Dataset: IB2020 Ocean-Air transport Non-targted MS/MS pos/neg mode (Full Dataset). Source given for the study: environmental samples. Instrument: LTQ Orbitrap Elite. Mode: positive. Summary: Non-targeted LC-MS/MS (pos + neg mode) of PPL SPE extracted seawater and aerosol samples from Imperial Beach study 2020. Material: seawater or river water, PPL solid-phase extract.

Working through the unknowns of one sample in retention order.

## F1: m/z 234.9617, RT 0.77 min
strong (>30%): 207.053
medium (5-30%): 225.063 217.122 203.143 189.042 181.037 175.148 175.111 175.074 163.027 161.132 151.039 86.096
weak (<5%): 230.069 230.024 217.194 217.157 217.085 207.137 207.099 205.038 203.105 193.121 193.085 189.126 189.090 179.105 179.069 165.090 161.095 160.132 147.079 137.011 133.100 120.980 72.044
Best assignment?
Not annotated.

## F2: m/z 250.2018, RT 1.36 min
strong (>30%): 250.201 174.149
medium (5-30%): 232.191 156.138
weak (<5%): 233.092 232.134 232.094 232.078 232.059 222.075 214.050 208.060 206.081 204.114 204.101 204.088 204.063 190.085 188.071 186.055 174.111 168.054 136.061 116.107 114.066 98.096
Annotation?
Precursor loses H2O to 232.191. Formula candidates: C12H28NO4+ (40% of fragment height). If right, neutral C12H27NO4, [M+H]+. Under C12H28NO4+: main product ions: 174.149 C9H20NO2+, 156.138 C9H18NO+.

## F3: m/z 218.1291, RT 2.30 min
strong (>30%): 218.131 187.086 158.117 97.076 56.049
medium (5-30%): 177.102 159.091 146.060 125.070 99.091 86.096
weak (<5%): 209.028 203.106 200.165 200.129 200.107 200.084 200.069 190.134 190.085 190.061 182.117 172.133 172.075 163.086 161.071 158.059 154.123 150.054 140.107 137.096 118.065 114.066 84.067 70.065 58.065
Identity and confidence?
Precursor loses CH5N to 187.086. Low-mass fragments fit 159.091 C10H11N2+, 140.107 C8H14NO+, 125.070 C6H9N2O+, 99.091 C5H11N2+, 97.076 C5H9N2+, 86.096 C5H12N+, 56.049 C3H6N+. Possible markers: 159.091 (tryptophan immonium).

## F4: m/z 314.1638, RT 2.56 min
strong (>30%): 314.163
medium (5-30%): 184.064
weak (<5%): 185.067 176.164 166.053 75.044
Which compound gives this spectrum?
Likely formula C12H27NO6S ([M+H]+, ion C12H28NO6S+). Class: Organic sulfonic acids and derivatives.
Possible structures for C12H27NO6S [M+H]+ (probability): CCCCOCC(O)C[N+](C)(C)CC(O)CS(=O)(=O)[O-]: 30%; other: 70%
Peaks: 314.163 = precursor; 184.064 = C5H14NO4S+; 176.164 = C9H22NO2+; 166.053 = C5H12NO3S+; 75.044 = C3H7O2+

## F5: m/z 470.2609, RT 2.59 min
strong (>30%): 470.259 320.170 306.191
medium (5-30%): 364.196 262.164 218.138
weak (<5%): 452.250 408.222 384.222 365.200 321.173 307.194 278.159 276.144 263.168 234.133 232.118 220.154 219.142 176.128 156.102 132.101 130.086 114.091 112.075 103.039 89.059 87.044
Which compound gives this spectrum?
Formula candidates: C21H44NO6S2+ (93% of fragment height). If right, neutral C21H43NO6S2, [M+H]+. Under C21H44NO6S2+: fragment formulas: 452.250 C21H42NO5S2+, 408.222 C19H38NO4S2+, 384.222 C17H38NO4S2+, 364.196 C17H34NO3S2+, 320.170 C15H30NO2S2+, 220.154 C10H22NO4+, 218.138 C10H20NO4+, 112.075 C6H10NO+, 103.039 C4H7O3+.

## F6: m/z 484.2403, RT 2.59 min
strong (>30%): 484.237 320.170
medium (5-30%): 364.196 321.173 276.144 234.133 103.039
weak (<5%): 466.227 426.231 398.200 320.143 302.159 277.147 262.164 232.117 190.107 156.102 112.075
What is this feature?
Low-mass fragments fit 103.039 C4H7O3+. Formula candidates: C21H42NO7S2+ (100% of fragment height).

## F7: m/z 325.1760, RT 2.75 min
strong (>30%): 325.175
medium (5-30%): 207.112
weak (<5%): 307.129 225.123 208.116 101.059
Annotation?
Best ion formula, uncertain: C16H25N2O5+.
Peaks: 325.175 = precursor; 225.123 = C11H17N2O3+; 207.112 = C11H15N2O2+; 101.059 = C5H9O2+

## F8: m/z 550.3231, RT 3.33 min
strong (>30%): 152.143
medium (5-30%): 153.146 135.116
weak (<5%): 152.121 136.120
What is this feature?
Formula candidates: C26H48NO11+ (70% of fragment height). If right, neutral C26H44O11, [M+NH4]+. Under C26H48NO11+: peaks explained: 152.143 C10H18N+, 135.116 C10H15+.

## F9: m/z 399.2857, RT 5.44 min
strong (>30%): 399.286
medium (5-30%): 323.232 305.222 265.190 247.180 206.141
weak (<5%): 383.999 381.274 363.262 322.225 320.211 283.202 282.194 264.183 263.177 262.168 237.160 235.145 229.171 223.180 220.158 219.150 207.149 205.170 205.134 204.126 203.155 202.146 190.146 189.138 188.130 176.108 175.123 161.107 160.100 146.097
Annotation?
Precursor loses H2O to 381.274, 2 H2O to 363.262. Formula candidates: C21H39N2O5+ (79% of fragment height). If right, neutral C21H38N2O5, [M+H]+. Under C21H39N2O5+: main product ions: 381.274 C21H37N2O4+, 363.262 C21H35N2O3+, 323.232 C18H31N2O3+, 305.222 C18H29N2O2+, 283.202 C15H27N2O3+, 265.190 C15H25N2O2+, 223.180 C13H23N2O+, 205.170 C13H21N2+, 205.134 C12H17N2O+, 189.138 C12H17N2+, 175.123 C11H15N2+, 161.107 C10H13N2+, 146.097 C10H12N+.

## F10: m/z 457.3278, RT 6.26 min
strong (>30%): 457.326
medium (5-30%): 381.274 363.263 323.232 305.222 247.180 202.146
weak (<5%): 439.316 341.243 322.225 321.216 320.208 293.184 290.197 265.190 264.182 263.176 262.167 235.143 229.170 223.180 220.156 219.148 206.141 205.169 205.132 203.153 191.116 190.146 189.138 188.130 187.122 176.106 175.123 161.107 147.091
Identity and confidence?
Best ion formula, uncertain: C24H45N2O6+.
Peaks: 457.326 = precursor; 439.316 = C24H43N2O5+ (loss of H2O); 381.274 = C21H37N2O4+ (loss of C3H8O2); 363.263 = C21H35N2O3+ (loss of C3H10O3); 341.243 = C18H33N2O4+; 323.232 = C18H31N2O3+; 322.225 = C18H30N2O3+•; 265.190 = C15H25N2O2+; 264.182 = C15H24N2O2+•; 247.180 = C15H23N2O+; 235.143 = C13H19N2O2+; 229.170 = C15H21N2+; 223.180 = C13H23N2O+; 220.156 = C13H20N2O+•; 219.148 = C13H19N2O+; 206.141 = C12H18N2O+•; 205.169 = C13H21N2+; 205.132 = C12H17N2O+; 203.153 = C13H19N2+; 202.146 = C13H18N2+•; 191.116 = C11H15N2O+; 190.146 = C12H18N2+•; 189.138 = C12H17N2+; 188.130 = C12H16N2+•; 187.122 = C12H15N2+; 176.106 = C11H14NO+; 175.123 = C11H15N2+; 161.107 = C10H13N2+; 147.091 = C9H11N2+

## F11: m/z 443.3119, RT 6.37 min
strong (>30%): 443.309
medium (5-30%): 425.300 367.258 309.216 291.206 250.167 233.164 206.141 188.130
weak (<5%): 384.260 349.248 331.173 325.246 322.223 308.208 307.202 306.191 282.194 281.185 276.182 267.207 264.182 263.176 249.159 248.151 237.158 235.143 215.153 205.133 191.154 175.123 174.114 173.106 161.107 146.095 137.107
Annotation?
Precursor loses H2O to 425.300. Formula candidates: C23H43N2O6+ (82% of fragment height). If right, neutral C23H42N2O6, [M+H]+. Under C23H43N2O6+: main product ions: 425.300 C23H41N2O5+, 367.258 C20H35N2O4+, 349.248 C20H33N2O3+, 325.246 C18H33N2O3+, 309.216 C17H29N2O3+, 281.185 C15H25N2O3+, 267.207 C15H27N2O2+, 237.158 C13H21N2O2+, 235.143 C13H19N2O2+, 233.164 C14H21N2O+, 215.153 C14H19N2+, 205.133 C12H17N2O+, 191.154 C12H19N2+, 175.123 C11H15N2+, 173.106 C11H13N2+, 161.107 C10H13N2+, 146.095 C10H12N+, 137.107 C8H13N2+.

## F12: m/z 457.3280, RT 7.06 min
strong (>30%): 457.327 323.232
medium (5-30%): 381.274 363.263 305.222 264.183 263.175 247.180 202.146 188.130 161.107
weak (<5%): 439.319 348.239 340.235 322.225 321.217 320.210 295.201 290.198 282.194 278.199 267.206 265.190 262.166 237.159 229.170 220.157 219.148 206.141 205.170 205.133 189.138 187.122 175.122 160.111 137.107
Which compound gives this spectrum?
Best ion formula, uncertain: C24H45N2O6+.
Peaks: 457.327 = precursor; 381.274 = C21H37N2O4+ (loss of C3H8O2); 363.263 = C21H35N2O3+ (loss of C3H10O3); 340.235 = C18H32N2O4+•; 323.232 = C18H31N2O3+; 295.201 = C16H27N2O3+; 267.206 = C15H27N2O2+; 265.190 = C15H25N2O2+; 264.183 = C15H24N2O2+•; 247.180 = C15H23N2O+; 237.159 = C13H21N2O2+; 229.170 = C15H21N2+; 220.157 = C13H20N2O+•; 219.148 = C13H19N2O+; 205.170 = C13H21N2+; 205.133 = C12H17N2O+; 202.146 = C13H18N2+•; 189.138 = C12H17N2+; 188.130 = C12H16N2+•; 187.122 = C12H15N2+; 175.122 = C11H15N2+; 161.107 = C10H13N2+; 160.111 = C11H14N+; 137.107 = C8H13N2+

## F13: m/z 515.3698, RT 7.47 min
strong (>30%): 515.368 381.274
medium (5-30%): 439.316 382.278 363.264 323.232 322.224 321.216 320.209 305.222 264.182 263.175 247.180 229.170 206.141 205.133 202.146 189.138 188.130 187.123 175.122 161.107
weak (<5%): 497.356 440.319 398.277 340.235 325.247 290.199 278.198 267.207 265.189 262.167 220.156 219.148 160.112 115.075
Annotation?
Precursor loses H2O to 497.356. Low-mass fragments fit 161.107 C10H13N2+, 160.112 C11H14N+, 115.075 C6H11O2+.

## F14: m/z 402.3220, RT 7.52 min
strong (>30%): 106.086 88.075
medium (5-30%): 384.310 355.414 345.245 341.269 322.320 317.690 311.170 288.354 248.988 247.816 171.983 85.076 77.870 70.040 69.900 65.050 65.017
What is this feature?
Precursor loses H2O to 384.310. Low-mass fragments fit 106.086 C4H12NO2+, 88.075 C4H10NO+, 85.076 C4H9N2+, 70.040 C2H4N3+. Formula candidates: C22H44NO5+ (26% of fragment height).

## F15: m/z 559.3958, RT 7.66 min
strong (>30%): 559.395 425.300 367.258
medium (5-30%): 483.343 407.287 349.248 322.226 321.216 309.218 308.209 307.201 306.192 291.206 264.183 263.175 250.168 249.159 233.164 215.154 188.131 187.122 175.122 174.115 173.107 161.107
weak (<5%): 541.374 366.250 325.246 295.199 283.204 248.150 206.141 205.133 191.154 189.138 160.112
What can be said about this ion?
Low-mass fragments fit 173.107 C11H13N2+, 161.107 C10H13N2+, 160.112 C11H14N+.

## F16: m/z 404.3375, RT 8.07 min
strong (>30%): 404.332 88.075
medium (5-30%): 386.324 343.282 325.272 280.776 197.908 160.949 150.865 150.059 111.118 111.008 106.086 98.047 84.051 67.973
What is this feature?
Likely formula C22H45NO5 ([M+H]+, ion C22H46NO5+).
Peaks: 404.332 = precursor; 386.324 = C22H44NO4+ (loss of H2O); 343.282 = C20H39O4+ (loss of C2H7NO); 325.272 = C20H37O3+ (loss of C2H9NO2); 106.086 = C4H12NO2+; 88.075 = C4H10NO+
